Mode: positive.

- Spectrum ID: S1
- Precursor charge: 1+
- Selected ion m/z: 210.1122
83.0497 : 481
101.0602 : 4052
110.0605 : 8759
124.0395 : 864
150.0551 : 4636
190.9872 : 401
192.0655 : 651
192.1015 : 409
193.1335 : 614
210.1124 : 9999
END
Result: Likely formula C11H15NO3 ([M+H]+, ion C11H16NO3+). (p = 0.83). Retention 60 s.
Fragment ions: 83.0497: C5H7O+; 101.0602: C5H9O2+; 110.0605: C6H8NO+; 124.0395: C6H6NO2+ (loss of C5H10O); 150.0551: C8H8NO2+ (loss of C3H8O); 192.1015: C11H14NO2+ (loss of H2O); 210.1124: precursor
Ranked candidates for C11H15NO3 [M+H]+: 5-hydroxy-N-(4-hydroxyphenyl)pentanamide, O=C(CCCCO)Nc1ccc(O)cc1 (0.06); 5-hydroxy-N-(2-hydroxyphenyl)pentanamide, O=C(CCCCO)Nc1ccccc1O (0.04); none of these (0.90)

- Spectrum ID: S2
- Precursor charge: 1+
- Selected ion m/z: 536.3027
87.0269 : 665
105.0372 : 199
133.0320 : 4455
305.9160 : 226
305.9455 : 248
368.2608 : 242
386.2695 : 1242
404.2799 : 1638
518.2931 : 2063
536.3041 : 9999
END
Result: Precursor loses H2O to 518.2931. Tentative formulas, best first: C29H46NO6S+, score 0.50. Under C29H46NO6S+: peaks explained: 518.2931 C29H44NO5S+, 404.2799 C24H38NO4+, 386.2695 C24H36NO3+, 133.0320 C5H9O2S+, 105.0372 C4H9OS+, 87.0269 C4H7S+. Retention 403 s.

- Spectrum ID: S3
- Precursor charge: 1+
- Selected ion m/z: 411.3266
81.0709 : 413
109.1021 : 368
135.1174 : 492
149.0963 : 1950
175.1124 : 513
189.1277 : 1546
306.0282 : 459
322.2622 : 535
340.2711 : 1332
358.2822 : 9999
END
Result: Tentative composition C28H43O2+. This spectrum alone may not be enough to confirm it. Much of the strong signal is not assigned to this ion. Retention 464 s.

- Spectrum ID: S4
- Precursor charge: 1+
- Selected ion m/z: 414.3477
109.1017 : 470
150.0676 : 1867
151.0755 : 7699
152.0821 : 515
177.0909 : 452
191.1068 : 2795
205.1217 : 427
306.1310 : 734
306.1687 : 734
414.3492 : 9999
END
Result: Unknown. Retention 539 s.

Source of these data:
Organism: Mus musculus
MS platform: Q Exactive
Study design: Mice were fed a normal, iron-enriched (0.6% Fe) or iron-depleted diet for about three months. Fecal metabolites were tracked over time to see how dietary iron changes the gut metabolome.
Sample: material: feces; health: healthy; extract: methanol-water (4:1); method: C18 reverse phase, positive ESI, Q Exactive
Data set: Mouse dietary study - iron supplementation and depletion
